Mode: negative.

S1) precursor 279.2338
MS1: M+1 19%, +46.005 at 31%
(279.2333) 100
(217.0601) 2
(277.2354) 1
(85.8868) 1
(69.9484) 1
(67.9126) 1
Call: Tentative composition C18H31O2-. Eluted at 2.4 min. CE 28.

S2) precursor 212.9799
(168.9897) 100 [C3F7-]
(177.9033) 13
(118.9245) 12
(169.1231) 8
(169.0876) 7
(151.1127) 6
(59.0142) 4
(125.0971) 3
(139.1131) 3
Call: Likely PFBA, O=C(O)C(F)(F)C(F)(F)C(F)(F)F or a close isomer (C4HF7O2, [M-H]-). Likely class: Alkyl halides. The spectrum may be mixed. Eluted at 2.4 min. CE 28.
Structure candidates for C4HF7O2 [M-H]-, most likely first: PFBA, O=C(O)C(F)(F)C(F)(F)C(F)(F)F: 0.48; other: 0.52

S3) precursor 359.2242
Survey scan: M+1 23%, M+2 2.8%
(359.2222) 100 [C22H31O4- precursor]
(59.0141) 31 [C2H3O2-]
(341.2104) 27
(112.9858) 19
(297.2234) 17 [C21H29O-]
(83.0501) 16 [C5H7O-]
(87.0087) 14 [C3H3O3-]
(313.1661) 14
(300.9638) 13
(97.0660) 11 [C6H9O-]
Call: Tentative composition C22H31O4-. Eluted at 2.4 min. CE 28.

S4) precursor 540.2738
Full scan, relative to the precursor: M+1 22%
(540.2719) 100 [C27H43NO8P- precursor]
(61.9883) 46
(83.0500) 33 [C5H7O-]
(112.9861) 32
(343.2276) 22 [C22H31O3-]
(217.2660) 16
(300.9662) 15
(196.0381) 14 [C5H11NO5P-]
(60.0888) 12
(99.9257) 11
Call: The ion is C27H43NO8P-. This scan alone may not settle the call. Eluted at 2.4 min. CE 28.

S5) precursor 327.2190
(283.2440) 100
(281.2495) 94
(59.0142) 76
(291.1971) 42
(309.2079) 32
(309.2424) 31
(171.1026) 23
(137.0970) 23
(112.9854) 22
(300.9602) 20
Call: Neutral losses: H2O to 309.2079, 2 H2O to 291.1971. Low-mass fragments fit 59.0142 C2H3O2-. The spectrum may be mixed. Eluted at 2.4 min. CE 28.

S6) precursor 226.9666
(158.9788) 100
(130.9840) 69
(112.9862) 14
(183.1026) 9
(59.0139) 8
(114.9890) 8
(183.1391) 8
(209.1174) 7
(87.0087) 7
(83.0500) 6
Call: No confident match or formula. The spectrum may be mixed. Eluted at 2.4 min. CE 28.

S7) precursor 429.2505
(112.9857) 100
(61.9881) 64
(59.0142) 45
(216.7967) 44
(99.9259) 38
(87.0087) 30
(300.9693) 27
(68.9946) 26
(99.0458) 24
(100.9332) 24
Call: Tentative composition C22H37O8-. This ion alone may not settle the call. Some main peaks are unassigned, so the spectrum may be mixed. The spectrum may be mixed. Eluted at 2.4 min. CE 28.

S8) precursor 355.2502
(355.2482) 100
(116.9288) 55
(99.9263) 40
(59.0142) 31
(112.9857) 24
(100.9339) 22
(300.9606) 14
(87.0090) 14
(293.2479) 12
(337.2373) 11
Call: Tentative composition C20H35O5-. This scan alone may not settle the call. The spectrum may be mixed. Eluted at 2.4 min. CE 28.

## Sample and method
Species: Mus musculus
Acquired on: Thermo Q Exactive HF hybrid Orbitrap
Sample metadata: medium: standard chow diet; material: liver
Study: Untargeted lipidomics of WT and Cyp2c44(-/-) mice liver.
Repository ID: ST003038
